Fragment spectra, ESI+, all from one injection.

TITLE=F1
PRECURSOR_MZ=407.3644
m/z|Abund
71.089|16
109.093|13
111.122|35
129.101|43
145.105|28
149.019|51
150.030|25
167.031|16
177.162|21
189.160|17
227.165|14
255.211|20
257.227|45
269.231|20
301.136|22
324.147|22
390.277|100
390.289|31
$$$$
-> No confident formula. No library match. RT 3.6 min.

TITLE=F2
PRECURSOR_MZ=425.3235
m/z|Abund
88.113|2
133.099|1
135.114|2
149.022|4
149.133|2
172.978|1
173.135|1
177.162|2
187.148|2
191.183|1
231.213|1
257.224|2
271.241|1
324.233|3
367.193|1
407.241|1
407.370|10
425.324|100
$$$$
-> Composition C23H46NaO5+; not identified further. Another ion of the same compound would help confirm this. RT 3.5 min.

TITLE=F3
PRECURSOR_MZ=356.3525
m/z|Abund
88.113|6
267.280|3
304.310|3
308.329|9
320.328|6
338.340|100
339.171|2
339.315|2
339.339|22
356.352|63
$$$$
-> Likely formula C22H45NO2 ([M+H]+, ion C22H46NO2+). RT 3.5 min.
Peak assignments: 308.329: C21H42N+ loss of CH4O2 | 338.340: C22H44NO+ loss of H2O | 356.352: precursor

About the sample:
Sample origin: Homo sapiens
Medium: delipidated serum DMEM
Dose: 200 µM oleate for 24 h
Material: HuH-7_Lok liver cell line cells
Genotype: non-targeting shRNA control
Treatment: BSA-oleate
Strain: HuH-7_Lok
Study: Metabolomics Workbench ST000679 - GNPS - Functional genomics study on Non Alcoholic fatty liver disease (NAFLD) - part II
